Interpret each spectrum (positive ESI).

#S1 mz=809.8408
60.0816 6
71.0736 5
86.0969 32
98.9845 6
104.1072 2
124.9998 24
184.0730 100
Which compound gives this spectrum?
Fragments with one fitting formula: 86.0969 C5H12N+, 60.0816 C3H10N+. RT = 9.1 min Collision energy 40.

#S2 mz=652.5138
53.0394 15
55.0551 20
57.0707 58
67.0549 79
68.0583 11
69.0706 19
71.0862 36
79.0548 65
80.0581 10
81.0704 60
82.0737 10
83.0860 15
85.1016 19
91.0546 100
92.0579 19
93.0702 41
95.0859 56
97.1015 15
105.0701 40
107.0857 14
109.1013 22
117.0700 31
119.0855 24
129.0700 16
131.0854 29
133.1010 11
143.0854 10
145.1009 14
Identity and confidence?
Tentative formulas, best first: C38H70NO7+ (96% of fragment height). Assuming C38H70NO7+: fragment formulas: 145.1009 C11H13+, 143.0854 C11H11+, 133.1010 C10H13+, 131.0854 C10H11+, 129.0700 C10H9+, 119.0855 C9H11+, 117.0700 C9H9+, 109.1013 C8H13+, 107.0857 C8H11+, 105.0701 C8H9+, 97.1015 C7H13+, 95.0859 C7H11+, 93.0702 C7H9+, 91.0546 C7H7+, 85.1016 C6H13+, 83.0860 C6H11+, 81.0704 C6H9+, 79.0548 C6H7+, 71.0862 C5H11+, 69.0706 C5H9+, 67.0549 C5H7+, 57.0707 C4H9+, 55.0551 C4H7+, 53.0394 C4H5+. The spectrum may be mixed. RT = 9.1 min Collision energy 40.

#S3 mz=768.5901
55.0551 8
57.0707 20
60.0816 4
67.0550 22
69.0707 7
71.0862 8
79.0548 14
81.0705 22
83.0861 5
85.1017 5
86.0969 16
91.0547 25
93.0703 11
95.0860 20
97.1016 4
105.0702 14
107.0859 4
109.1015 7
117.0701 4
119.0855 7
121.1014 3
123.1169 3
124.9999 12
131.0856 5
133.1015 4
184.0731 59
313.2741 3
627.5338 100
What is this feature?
Tentative composition C44H83NO7P+. Class: Glycerophospholipids. A better scan would help confirm this. The spectrum may be mixed. RT = 9.1 min Collision energy 40.
Peak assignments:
627.5338 C41H71O4+
131.0856 C10H11+
124.9999 C2H6O4P+
119.0855 C9H11+
109.1015 C8H13+
105.0702 C8H9+
97.1016 C7H13+
95.0860 C7H11+
93.0703 C7H9+
91.0547 C7H7+
86.0969 C5H12N+
85.1017 C6H13+
83.0861 C6H11+
81.0705 C6H9+
79.0548 C6H7+
71.0862 C5H11+
69.0707 C5H9+
67.0550 C5H7+
60.0816 C3H10N+
57.0707 C4H9+
55.0551 C4H7+

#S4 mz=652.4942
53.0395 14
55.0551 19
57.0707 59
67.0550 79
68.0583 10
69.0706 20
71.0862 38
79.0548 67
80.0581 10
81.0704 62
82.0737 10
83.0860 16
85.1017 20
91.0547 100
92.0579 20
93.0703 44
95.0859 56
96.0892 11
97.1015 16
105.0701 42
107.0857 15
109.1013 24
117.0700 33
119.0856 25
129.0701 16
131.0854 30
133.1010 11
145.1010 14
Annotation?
Tentative formulas, best first: C41H66NO5+ (96% of fragment height). Assuming C41H66NO5+: assigned ions: 145.1010 C11H13+, 133.1010 C10H13+, 131.0854 C10H11+, 129.0701 C10H9+, 119.0856 C9H11+, 117.0700 C9H9+, 109.1013 C8H13+, 107.0857 C8H11+, 105.0701 C8H9+, 97.1015 C7H13+, 95.0859 C7H11+, 93.0703 C7H9+, 91.0547 C7H7+, 85.1017 C6H13+, 83.0860 C6H11+, 81.0704 C6H9+, 79.0548 C6H7+, 71.0862 C5H11+, 69.0706 C5H9+, 67.0550 C5H7+, 57.0707 C4H9+, 55.0551 C4H7+, 53.0395 C4H5+. The spectrum may be mixed. RT = 9.1 min Collision energy 40.

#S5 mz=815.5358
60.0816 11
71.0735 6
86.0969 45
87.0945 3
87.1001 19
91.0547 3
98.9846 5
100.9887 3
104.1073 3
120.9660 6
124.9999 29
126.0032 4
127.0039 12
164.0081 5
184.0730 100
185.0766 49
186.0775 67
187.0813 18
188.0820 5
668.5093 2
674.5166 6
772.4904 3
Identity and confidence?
Fragments with one fitting formula: 127.0039 C5H3O4+, 86.0969 C5H12N+, 60.0816 C3H10N+. The spectrum may be mixed. RT = 9.1 min Collision energy 40.

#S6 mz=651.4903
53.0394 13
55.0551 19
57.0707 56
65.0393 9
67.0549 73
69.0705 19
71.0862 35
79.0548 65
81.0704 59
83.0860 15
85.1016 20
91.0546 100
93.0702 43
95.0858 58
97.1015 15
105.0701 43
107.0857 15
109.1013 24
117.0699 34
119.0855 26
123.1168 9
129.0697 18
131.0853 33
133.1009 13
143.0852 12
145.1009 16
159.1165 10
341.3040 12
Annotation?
Fragments with one fitting formula: 159.1165 C12H15+, 145.1009 C11H13+, 143.0852 C11H11+, 133.1009 C10H13+, 131.0853 C10H11+, 129.0697 C10H9+, 123.1168 C9H15+, 119.0855 C9H11+, 117.0699 C9H9+, 109.1013 C8H13+, 107.0857 C8H11+, 105.0701 C8H9+, 97.1015 C7H13+, 95.0858 C7H11+, 93.0702 C7H9+, 91.0546 C7H7+, 85.1016 C6H13+, 83.0860 C6H11+, 81.0704 C6H9+, 79.0548 C6H7+, 71.0862 C5H11+, 69.0705 C5H9+, 67.0549 C5H7+, 65.0393 C5H5+, 57.0707 C4H9+, 55.0551 C4H7+, 53.0394 C4H5+. Tentative formulas, best first: C37H67N2O7+ (100% of fragment height). The spectrum may be mixed. RT = 9.2 min Collision energy 40.

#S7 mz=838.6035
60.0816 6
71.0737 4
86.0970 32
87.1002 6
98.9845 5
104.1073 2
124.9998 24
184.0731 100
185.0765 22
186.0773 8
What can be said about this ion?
Fragments with one fitting formula: 86.0970 C5H12N+, 60.0816 C3H10N+. The spectrum may be mixed. RT = 9.2 min Collision energy 40.

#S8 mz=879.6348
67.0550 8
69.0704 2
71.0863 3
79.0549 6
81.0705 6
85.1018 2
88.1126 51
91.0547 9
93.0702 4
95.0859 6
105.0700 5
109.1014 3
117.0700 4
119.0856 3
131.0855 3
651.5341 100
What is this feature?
Fragments with one fitting formula: 95.0859 C7H11+, 91.0547 C7H7+, 88.1126 C5H14N+, 81.0705 C6H9+, 79.0549 C6H7+, 67.0550 C5H7+. The spectrum may be mixed. RT = 9.2 min Collision energy 40.

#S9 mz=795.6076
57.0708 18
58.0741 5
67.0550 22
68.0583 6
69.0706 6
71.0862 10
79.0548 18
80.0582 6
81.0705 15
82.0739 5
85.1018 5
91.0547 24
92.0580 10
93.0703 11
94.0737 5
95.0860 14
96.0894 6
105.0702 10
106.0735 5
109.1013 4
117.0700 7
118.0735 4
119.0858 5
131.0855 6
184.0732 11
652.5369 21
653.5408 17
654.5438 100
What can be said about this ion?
Likely the lipid PC O-38:5 (C46H84NO7P, [M+H]+). What was isolated is the M+1 isotope of that ion. The spectrum may be mixed. RT = 9.2 min Collision energy 40.

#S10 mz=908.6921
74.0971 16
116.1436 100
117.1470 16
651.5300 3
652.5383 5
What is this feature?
Fragments with one fitting formula: 116.1436 C7H18N+, 74.0971 C4H12N+. RT = 9.2 min Collision energy 40.

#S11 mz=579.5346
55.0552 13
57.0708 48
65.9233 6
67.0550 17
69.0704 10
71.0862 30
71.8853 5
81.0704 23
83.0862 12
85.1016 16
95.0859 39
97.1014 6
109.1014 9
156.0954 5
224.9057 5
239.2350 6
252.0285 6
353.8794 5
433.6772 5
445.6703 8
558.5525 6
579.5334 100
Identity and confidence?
Likely formula C37H72O5 ([M+H-H2O]+, ion C37H71O4+). Class: Glycerolipids. RT = 9.2 min Collision energy 40.
Peak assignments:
579.5334 C37H71O4+ (precursor)
109.1014 C8H13+
97.1014 C7H13+
95.0859 C7H11+
85.1016 C6H13+
83.0862 C6H11+
81.0704 C6H9+
71.0862 C5H11+
69.0704 C5H9+
67.0550 C5H7+
57.0708 C4H9+
55.0552 C4H7+

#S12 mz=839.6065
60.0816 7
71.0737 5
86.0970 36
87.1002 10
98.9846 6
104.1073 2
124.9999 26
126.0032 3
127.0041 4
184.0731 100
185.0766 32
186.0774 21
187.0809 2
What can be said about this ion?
Fragments with one fitting formula: 86.0970 C5H12N+, 60.0816 C3H10N+. The spectrum may be mixed. RT = 9.2 min Collision energy 40.

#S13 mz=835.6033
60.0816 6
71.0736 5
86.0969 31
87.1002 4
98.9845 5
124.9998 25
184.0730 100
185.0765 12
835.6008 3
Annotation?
Lipid PC 40:6 (C48H84NO8P, [M+H]+); chains and positions are not fixed. What was isolated is the M+1 isotope of that ion. RT = 9.2 min Collision energy 40.

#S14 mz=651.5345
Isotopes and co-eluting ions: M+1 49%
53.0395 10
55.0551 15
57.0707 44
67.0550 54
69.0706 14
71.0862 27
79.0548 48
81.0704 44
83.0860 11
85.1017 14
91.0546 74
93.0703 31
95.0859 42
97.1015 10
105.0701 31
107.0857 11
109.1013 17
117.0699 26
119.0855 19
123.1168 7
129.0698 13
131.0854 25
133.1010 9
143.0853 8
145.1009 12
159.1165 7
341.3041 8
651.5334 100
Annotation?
Tentative composition C43H71O4+. RT = 9.2 min Collision energy 40.
Peak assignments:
651.5334 C43H71O4+ (precursor)
341.3041 C21H41O3+
159.1165 C12H15+
145.1009 C11H13+
143.0853 C11H11+
133.1010 C10H13+
131.0854 C10H11+
129.0698 C10H9+
123.1168 C9H15+
119.0855 C9H11+
117.0699 C9H9+
109.1013 C8H13+
107.0857 C8H11+
105.0701 C8H9+
97.1015 C7H13+
95.0859 C7H11+
93.0703 C7H9+
91.0546 C7H7+
85.1017 C6H13+
83.0860 C6H11+
81.0704 C6H9+
79.0548 C6H7+
71.0862 C5H11+
69.0706 C5H9+
67.0550 C5H7+
57.0707 C4H9+
55.0551 C4H7+
53.0395 C4H5+

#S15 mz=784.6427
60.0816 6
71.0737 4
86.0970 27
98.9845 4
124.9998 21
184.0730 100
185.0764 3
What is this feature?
Tentative composition C45H88N2O6P+. What was isolated is the M+1 isotope of that ion. The spectrum may be mixed. RT = 9.2 min Collision energy 40.

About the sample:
Species: Mus musculus
Acquired on: Thermo Q Exactive Plus Orbitrap
Material: heart
Treatment: transverse aortic constriction
Time: 2 weeks post-surgery
Genotype: Fgf21 floxed control (wild type)
Method: positive ion mode, reversed phase C18
This injection: surgery: TAC
Dataset: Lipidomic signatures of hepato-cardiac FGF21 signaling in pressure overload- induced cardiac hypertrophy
